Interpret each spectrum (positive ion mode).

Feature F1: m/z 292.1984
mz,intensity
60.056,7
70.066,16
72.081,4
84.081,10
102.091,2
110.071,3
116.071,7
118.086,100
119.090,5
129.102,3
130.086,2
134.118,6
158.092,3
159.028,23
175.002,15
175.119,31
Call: By mass alone: 134.118 C6H16NO2+, 118.086 C5H12NO2+, 116.071 C5H10NO2+, 84.081 C5H10N+, 70.066 C4H8N+. Often a marker: 70.066 (proline immonium); isomers are possible. tR 18 s.

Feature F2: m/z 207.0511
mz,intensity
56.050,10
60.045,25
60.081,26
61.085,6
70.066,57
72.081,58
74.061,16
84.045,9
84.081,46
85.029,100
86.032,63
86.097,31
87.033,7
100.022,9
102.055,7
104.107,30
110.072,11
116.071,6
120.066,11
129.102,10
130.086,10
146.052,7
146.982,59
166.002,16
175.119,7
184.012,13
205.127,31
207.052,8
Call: By mass alone: 110.072 C5H8N3+, 102.055 C4H8NO2+, 85.029 C4H5O2+, 84.045 C4H6NO+, 60.045 C2H6NO+, 56.050 C3H6N+. Often a marker: 85.029 (the acylcarnitine marker); isomers are possible. tR 19 s.

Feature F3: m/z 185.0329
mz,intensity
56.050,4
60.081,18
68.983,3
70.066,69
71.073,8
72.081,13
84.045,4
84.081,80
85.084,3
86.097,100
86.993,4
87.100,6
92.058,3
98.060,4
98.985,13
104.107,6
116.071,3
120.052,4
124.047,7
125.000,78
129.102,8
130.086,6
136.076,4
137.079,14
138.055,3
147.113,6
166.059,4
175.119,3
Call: Unassigned. tR 19 s.

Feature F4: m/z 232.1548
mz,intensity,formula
55.055,6,C4H7+
56.050,7,C3H6N+
60.045,17,C2H6NO+
60.056,6,
60.081,8,C3H10N+
69.070,5,C5H9+
70.066,62,C4H8N+
72.081,58,C4H10N+
74.061,6,C3H8NO+
84.045,23,C4H6NO+
84.081,60,C5H10N+
85.029,100,C4H5O2+
86.097,85,C5H12N+
100.076,28,C5H10NO+
102.055,5,C4H8NO2+
115.087,8,
116.071,18,C5H10NO2+
120.066,5,C4H10NO3+
129.102,20,
130.050,8,C5H8NO3+
130.086,12,C6H12NO2+
147.113,8,
158.092,6,
162.076,16,C6H12NO4+
173.083,9,
175.122,8,
230.163,7,
230.191,12,
Call: Ion formula C11H22NO4+; adduct and structure open. Likely class: Fatty Acyls. A better scan would help confirm this. tR 23 s.

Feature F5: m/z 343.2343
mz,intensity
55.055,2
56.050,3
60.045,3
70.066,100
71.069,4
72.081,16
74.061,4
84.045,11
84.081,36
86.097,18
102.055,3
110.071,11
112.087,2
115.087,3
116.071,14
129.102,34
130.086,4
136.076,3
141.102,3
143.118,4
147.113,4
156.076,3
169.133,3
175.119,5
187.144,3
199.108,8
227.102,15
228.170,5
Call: By mass alone: 116.071 C5H10NO2+, 110.071 C5H8N3+, 86.097 C5H12N+, 84.081 C5H10N+, 84.045 C4H6NO+, 72.081 C4H10N+, 70.066 C4H8N+. Often a marker: 86.097 (leucine or isoleucine immonium), 84.081 (lysine or pipecolate immonium), 70.066 (proline immonium); isomers are possible. Formula candidates: C16H31N4O4+ (score 0.49, explains 97%). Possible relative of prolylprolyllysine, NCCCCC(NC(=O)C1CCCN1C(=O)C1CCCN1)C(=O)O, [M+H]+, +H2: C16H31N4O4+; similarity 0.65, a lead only. tR 30 s.

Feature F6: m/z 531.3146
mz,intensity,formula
56.050,7,C3H6N+
60.056,9,
60.081,9,C3H10N+
69.070,6,C5H9+
70.066,87,C4H8N+
72.081,19,C4H10N+
84.045,30,C4H6NO+
84.081,85,C5H10N+
86.097,100,C5H12N+
87.056,18,C3H7N2O+
88.040,6,C3H6NO2+
102.055,30,C4H8NO2+
110.071,8,C5H8N3+
112.087,11,C5H10N3+
115.087,9,C5H11N2O+
116.071,15,C5H10NO2+
129.102,28,C6H13N2O+
130.086,19,C6H12NO2+
143.118,7,C7H15N2O+
147.113,9,C6H15N2O2+
157.061,6,C6H9N2O3+
158.092,15,C6H12N3O2+
173.092,6,C7H13N2O3+
175.119,26,C6H15N4O2+
199.071,6,
216.097,10,C6H12N6O3+•
244.093,7,C9H14N3O5+
288.202,14,
Call: Tentative composition C23H43N6O8+. This spectrum alone may not be enough to confirm it. tR 30 s.

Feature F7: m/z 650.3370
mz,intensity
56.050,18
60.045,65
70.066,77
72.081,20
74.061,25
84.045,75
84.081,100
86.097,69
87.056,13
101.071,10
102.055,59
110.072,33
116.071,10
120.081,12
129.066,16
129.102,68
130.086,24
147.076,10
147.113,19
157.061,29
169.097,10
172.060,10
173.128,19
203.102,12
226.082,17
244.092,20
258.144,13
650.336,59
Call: By mass alone: 157.061 C6H9N2O3+, 147.113 C6H15N2O2+, 147.076 C5H11N2O3+, 129.066 C5H9N2O2+, 120.081 C8H10N+, 116.071 C5H10NO2+, 110.072 C5H8N3+, 102.055 C4H8NO2+, 101.071 C4H9N2O+, 87.056 C3H7N2O+, 86.097 C5H12N+, 84.081 C5H10N+, 84.045 C4H6NO+, 74.061 C3H8NO+, 72.081 C4H10N+, 70.066 C4H8N+, 60.045 C2H6NO+, 56.050 C3H6N+. Often a marker: 110.072 (histidine immonium), 86.097 (leucine or isoleucine immonium), 84.081 (lysine or pipecolate immonium); isomers are possible. tR 32 s.

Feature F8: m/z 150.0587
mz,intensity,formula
53.039,4,
56.050,62,C3H6N+
61.011,31,C2H5S+
74.024,5,C2H4NO2+
74.060,4,C3H8NO+
79.055,37,
84.045,42,C4H6NO+
84.081,5,C5H10N+
85.029,4,C4H5O2+
85.048,5,
85.084,7,
87.027,7,C4H7S+
91.055,8,
93.070,30,
102.055,22,C4H8NO2+
103.054,100,
104.053,47,C4H10NS+
105.033,6,
105.070,5,
107.049,31,
108.053,4,
110.035,6,
121.065,16,
130.049,6,
131.049,7,
133.032,32,C5H9O2S+
133.051,4,
150.057,5,C5H12NO2S+ precursor
Call: [M+H]+ of C5H11NO2S, probably Methionine, CSCCC(N)C(=O)O. Likely class: Carboxylic acids and derivatives. tR 39 s.
Chance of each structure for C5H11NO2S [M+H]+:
Methionine, CSCCC(N)C(=O)O: 82%
none of these: 18%

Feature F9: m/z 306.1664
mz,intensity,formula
55.055,8,C4H7+
56.050,16,C3H6N+
60.045,32,C2H6NO+
67.055,14,C5H7+
69.070,9,C5H9+
70.066,100,C4H8N+
72.081,31,C4H10N+
74.061,13,C3H8NO+
76.040,8,C2H6NO2+
81.070,15,C6H9+
84.045,71,C4H6NO+
84.081,85,C5H10N+
86.097,56,C5H12N+
91.055,9,C7H7+
93.070,9,C7H9+
95.086,11,C7H11+
98.060,10,C5H8NO+
102.055,19,C4H8NO2+
110.071,33,C5H8N3+
116.071,11,C5H10NO2+
120.081,12,C8H10N+
129.102,27,C6H13N2O+
130.050,18,C5H8NO3+
130.086,10,C6H12NO2+
132.102,10,C6H14NO2+
136.076,12,C8H10NO+
147.076,10,C5H11N2O3+
175.071,14,C6H11N2O4+
Call: Tentative composition C12H24N3O6+. This spectrum alone may not be enough to confirm it. tR 40 s.
Chance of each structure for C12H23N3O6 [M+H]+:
Ser-Ser-Ile, CCC(C)C(NC(=O)C(CO)NC(=O)C(N)CO)C(=O)O: 7%
Ser-Ser-Leu, CC(C)CC(NC(=O)C(CO)NC(=O)C(N)CO)C(=O)O: 4%
none of these: 89%

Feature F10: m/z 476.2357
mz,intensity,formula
56.050,20,C3H6N+
60.045,19,C2H6NO+
70.066,83,C4H8N+
72.081,80,C4H10N+
74.061,21,C3H8NO+
84.045,70,C4H6NO+
84.081,89,C5H10N+
86.097,100,C5H12N+
87.056,12,C3H7N2O+
88.040,9,C3H6NO2+
98.060,8,C5H8NO+
101.071,9,C4H9N2O+
102.055,37,C4H8NO2+
104.053,14,
110.071,18,C5H8N3+
115.087,10,C5H11N2O+
116.071,25,C5H10NO2+
120.081,15,C8H10N+
129.102,50,C6H13N2O+
130.050,16,C5H8NO3+
130.086,10,C6H12NO2+
147.076,12,C5H11N2O3+
147.113,9,C6H15N2O2+
159.113,18,C7H15N2O2+
173.128,11,C8H17N2O2+
175.119,13,C6H15N4O2+
187.108,11,C8H15N2O3+
201.123,11,C9H17N2O3+
Call: C19H34N5O9+; most likely C19H33N5O9 as [M+H]+. No structure assigned. tR 40 s.

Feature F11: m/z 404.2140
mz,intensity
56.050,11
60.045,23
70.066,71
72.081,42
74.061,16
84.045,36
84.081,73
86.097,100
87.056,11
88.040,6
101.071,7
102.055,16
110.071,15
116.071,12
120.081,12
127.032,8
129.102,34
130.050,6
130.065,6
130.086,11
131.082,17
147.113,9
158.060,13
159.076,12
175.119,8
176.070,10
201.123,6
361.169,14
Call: By mass alone: 159.076 C6H11N2O3+, 147.113 C6H15N2O2+, 131.082 C5H11N2O2+, 130.086 C6H12NO2+, 130.065 C9H8N+, 130.050 C5H8NO3+, 120.081 C8H10N+, 116.071 C5H10NO2+, 110.071 C5H8N3+, 102.055 C4H8NO2+, 101.071 C4H9N2O+, 88.040 C3H6NO2+, 87.056 C3H7N2O+, 86.097 C5H12N+, 84.081 C5H10N+, 84.045 C4H6NO+, 74.061 C3H8NO+, 72.081 C4H10N+, 70.066 C4H8N+, 60.045 C2H6NO+, 56.050 C3H6N+. Often a marker: 110.071 (histidine immonium), 86.097 (leucine or isoleucine immonium), 84.081 (lysine or pipecolate immonium); isomers are possible. Formula candidates: C16H30N5O7+ (score 0.13, explains 96%). tR 41 s.

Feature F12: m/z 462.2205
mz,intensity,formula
56.050,17,C3H6N+
60.045,20,C2H6NO+
70.066,82,C4H8N+
72.081,51,C4H10N+
74.061,23,C3H8NO+
83.061,8,C4H7N2+
84.045,60,C4H6NO+
84.081,100,C5H10N+
86.097,89,C5H12N+
87.056,15,C3H7N2O+
88.040,10,C3H6NO2+
101.071,15,C4H9N2O+
102.055,23,C4H8NO2+
104.053,8,
110.071,26,C5H8N3+
116.071,15,C5H10NO2+
120.081,11,C8H10N+
127.087,9,C6H11N2O+
129.102,57,C6H13N2O+
130.050,11,C5H8NO3+
130.086,14,C6H12NO2+
136.076,9,C8H10NO+
143.118,9,C7H15N2O+
147.077,8,C5H11N2O3+
147.113,13,C6H15N2O2+
155.082,10,C7H11N2O2+
175.119,9,C6H15N4O2+
201.123,7,C9H17N2O3+
Call: C18H32N5O9+; most likely C18H31N5O9 as [M+H]+. No structure assigned. Likely class: Polypeptides. tR 42 s.

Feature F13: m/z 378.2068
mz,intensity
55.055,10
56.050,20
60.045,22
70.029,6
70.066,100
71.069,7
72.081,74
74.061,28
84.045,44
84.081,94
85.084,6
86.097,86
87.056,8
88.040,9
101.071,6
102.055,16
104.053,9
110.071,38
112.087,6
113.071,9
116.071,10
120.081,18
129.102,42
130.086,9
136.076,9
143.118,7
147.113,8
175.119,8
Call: By mass alone: 147.113 C6H15N2O2+, 136.076 C8H10NO+, 130.086 C6H12NO2+, 120.081 C8H10N+, 116.071 C5H10NO2+, 113.071 C5H9N2O+, 112.087 C5H10N3+, 110.071 C5H8N3+, 102.055 C4H8NO2+, 101.071 C4H9N2O+, 88.040 C3H6NO2+, 87.056 C3H7N2O+, 86.097 C5H12N+, 84.081 C5H10N+, 84.045 C4H6NO+, 74.061 C3H8NO+, 72.081 C4H10N+, 70.066 C4H8N+, 70.029 C3H4NO+, 60.045 C2H6NO+, 56.050 C3H6N+, 55.055 C4H7+. Often a marker: 120.081 (phenylalanine immonium), 110.071 (histidine immonium), 86.097 (leucine or isoleucine immonium); isomers are possible. Formula candidates: C16H32N3O5S+ (score 0.09, explains 100%). tR 45 s.

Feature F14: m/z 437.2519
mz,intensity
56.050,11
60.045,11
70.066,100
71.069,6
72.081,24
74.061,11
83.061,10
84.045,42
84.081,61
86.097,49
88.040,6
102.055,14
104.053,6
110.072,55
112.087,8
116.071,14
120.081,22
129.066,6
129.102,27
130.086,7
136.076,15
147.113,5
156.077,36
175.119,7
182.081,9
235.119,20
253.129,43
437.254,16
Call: By mass alone: 156.077 C6H10N3O2+, 147.113 C6H15N2O2+, 129.066 C5H9N2O2+, 120.081 C8H10N+, 116.071 C5H10NO2+, 112.087 C5H10N3+, 110.072 C5H8N3+, 102.055 C4H8NO2+, 88.040 C3H6NO2+, 86.097 C5H12N+, 84.081 C5H10N+, 84.045 C4H6NO+, 83.061 C4H7N2+, 74.061 C3H8NO+, 72.081 C4H10N+, 70.066 C4H8N+, 60.045 C2H6NO+, 56.050 C3H6N+. Often a marker: 120.081 (phenylalanine immonium), 110.072 (histidine immonium), 86.097 (leucine or isoleucine immonium); isomers are possible. tR 46 s.

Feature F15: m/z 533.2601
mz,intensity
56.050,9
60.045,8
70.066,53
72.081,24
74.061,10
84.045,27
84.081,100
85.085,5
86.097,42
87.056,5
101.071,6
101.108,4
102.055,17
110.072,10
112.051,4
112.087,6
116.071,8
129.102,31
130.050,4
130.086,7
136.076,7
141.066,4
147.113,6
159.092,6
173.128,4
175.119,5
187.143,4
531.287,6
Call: By mass alone: 159.092 C10H11N2+, 147.113 C6H15N2O2+, 116.071 C5H10NO2+, 112.087 C5H10N3+, 110.072 C5H8N3+, 102.055 C4H8NO2+, 101.071 C4H9N2O+, 87.056 C3H7N2O+, 86.097 C5H12N+, 84.081 C5H10N+, 84.045 C4H6NO+, 74.061 C3H8NO+, 72.081 C4H10N+, 70.066 C4H8N+, 60.045 C2H6NO+, 56.050 C3H6N+. Often a marker: 86.097 (leucine or isoleucine immonium), 84.081 (lysine or pipecolate immonium), 84.045 (glutamate or glutamine fragment); isomers are possible. tR 55 s.

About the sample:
Organism or sample type: Mus musculus
Acquired on: Q Exactive Plus
Study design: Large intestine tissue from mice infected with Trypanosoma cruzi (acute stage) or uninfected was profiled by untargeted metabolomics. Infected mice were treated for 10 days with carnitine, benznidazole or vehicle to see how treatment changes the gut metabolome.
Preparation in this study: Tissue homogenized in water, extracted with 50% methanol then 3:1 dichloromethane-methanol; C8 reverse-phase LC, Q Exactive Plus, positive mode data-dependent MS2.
Material: large intestine tissue
Time: 10 days of treatment
Treatment: vehicle
Intestine segment position: B
Health: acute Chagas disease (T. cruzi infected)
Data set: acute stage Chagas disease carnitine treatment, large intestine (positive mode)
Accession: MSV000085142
